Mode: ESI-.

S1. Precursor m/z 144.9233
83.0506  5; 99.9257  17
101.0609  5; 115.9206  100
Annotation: Probably not a sample metabolite as such: iron adduct ion, FeC2HO4-. A better scan would help confirm this. Estimated probability 0.94. RT 7.0 min. Energy setting: 57.

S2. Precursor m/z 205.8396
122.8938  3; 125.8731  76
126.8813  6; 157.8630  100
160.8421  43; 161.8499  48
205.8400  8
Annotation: Likely inorganic or metal-containing ion. Estimated probability 0.80. RT 7.0 min. Energy setting: 57.

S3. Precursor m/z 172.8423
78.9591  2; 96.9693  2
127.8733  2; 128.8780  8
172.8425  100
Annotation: Likely inorganic or metal-containing ion. Estimated probability 0.80. RT 7.1 min. Energy setting: 57.

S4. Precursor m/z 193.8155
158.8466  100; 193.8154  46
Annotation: Likely inorganic or metal-containing ion. A better scan would help confirm this. Estimated probability 0.78. RT 7.1 min. Energy setting: 57.

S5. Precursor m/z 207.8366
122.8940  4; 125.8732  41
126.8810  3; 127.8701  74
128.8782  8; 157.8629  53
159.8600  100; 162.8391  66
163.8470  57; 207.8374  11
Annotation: Likely inorganic or metal-containing ion. Estimated probability 0.80. RT 7.1 min. Energy setting: 57.

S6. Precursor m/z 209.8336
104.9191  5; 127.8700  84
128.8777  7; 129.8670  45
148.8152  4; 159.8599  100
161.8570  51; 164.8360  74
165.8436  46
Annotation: Likely inorganic or metal-containing ion. Estimated probability 0.80. RT 7.1 min. Energy setting: 57.

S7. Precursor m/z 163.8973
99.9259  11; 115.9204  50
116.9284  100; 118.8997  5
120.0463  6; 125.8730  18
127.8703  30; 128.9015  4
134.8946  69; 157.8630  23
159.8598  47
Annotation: Likely inorganic or metal-containing ion. Estimated probability 0.80. RT 7.1 min. Energy setting: 57.

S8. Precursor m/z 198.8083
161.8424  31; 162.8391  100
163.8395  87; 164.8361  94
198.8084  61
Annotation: Likely inorganic or metal-containing ion. Estimated probability 0.80. RT 7.1 min. Energy setting: 57.

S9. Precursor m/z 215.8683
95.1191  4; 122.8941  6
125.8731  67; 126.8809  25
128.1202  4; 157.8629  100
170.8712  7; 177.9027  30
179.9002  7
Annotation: Likely inorganic or metal-containing ion. Estimated probability 0.80. RT 7.1 min. Energy setting: 57.

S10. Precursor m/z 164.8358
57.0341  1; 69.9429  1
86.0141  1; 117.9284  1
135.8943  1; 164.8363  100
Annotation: Likely inorganic or metal-containing ion. Estimated probability 0.65. RT 7.1 min. Energy setting: 57.

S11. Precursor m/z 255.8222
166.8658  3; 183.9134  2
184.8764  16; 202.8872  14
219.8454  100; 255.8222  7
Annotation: Likely inorganic or metal-containing ion. Estimated probability 0.80. RT 7.1 min. Energy setting: 57.

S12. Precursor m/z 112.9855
68.9957  100 (CF3- (CO2 lost)); 112.9855  3 (C2F3O2- precursor)
Annotation: Tentatively Trifluoroacetic acid, O=C(O)C(F)(F)F (C2HF3O2, [M-H]-). Estimated probability 0.55. RT 7.1 min. Energy setting: 57.
Chance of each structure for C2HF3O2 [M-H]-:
Trifluoroacetic acid, O=C(O)C(F)(F)F (0.55)
2,2-difluoro-2-hydroxyacetyl fluoride, O=C(F)C(O)(F)F (0.10)
difluoromethyl carbonofluoridate, O=C(F)OC(F)F (0.04)
not listed (0.31)

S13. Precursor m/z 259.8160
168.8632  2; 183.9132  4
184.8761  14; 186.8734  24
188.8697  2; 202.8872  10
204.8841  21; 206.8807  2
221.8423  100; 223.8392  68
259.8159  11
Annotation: Likely inorganic or metal-containing ion. Estimated probability 0.80. RT 7.1 min. Energy setting: 57.

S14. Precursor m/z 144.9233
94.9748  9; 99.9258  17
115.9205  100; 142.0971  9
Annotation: Probably not a sample metabolite as such: iron adduct ion, FeC2HO4-. A better scan would help confirm this. Estimated probability 0.94. RT 7.1 min. Energy setting: 57.

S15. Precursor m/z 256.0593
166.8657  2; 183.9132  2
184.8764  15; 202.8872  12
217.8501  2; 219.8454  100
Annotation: Likely inorganic or metal-containing ion. Estimated probability 0.80. The spectrum may be mixed. RT 7.1 min. Energy setting: 57.

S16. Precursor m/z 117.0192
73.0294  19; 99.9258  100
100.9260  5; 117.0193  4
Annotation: C4H5O4-; most likely C4H6O4 as [M-H]-. No structure assigned. The spectrum may be mixed. RT 7.1 min. Energy setting: 57.

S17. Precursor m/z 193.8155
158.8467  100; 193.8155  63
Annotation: Likely inorganic or metal-containing ion. A better scan would help confirm this. Estimated probability 0.78. RT 7.1 min. Energy setting: 57.

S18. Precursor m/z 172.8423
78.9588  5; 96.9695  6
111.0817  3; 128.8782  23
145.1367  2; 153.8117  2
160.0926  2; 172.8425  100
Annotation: Likely inorganic or metal-containing ion. Estimated probability 0.80. RT 7.1 min. Energy setting: 57.

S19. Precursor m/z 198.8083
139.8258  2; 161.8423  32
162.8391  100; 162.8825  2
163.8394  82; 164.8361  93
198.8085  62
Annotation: Likely inorganic or metal-containing ion. Estimated probability 0.80. RT 7.1 min. Energy setting: 57.

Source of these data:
Source: Homo sapiens; Rickettsia parkeri
Acquired on: Thermo Q Exactive HF hybrid Orbitrap
This injection: material: A549 cells; time: 4 days; strain: A549; treatment: Rickettsia parkeri infection; genotype: Rickettsia parkeri & human
Title: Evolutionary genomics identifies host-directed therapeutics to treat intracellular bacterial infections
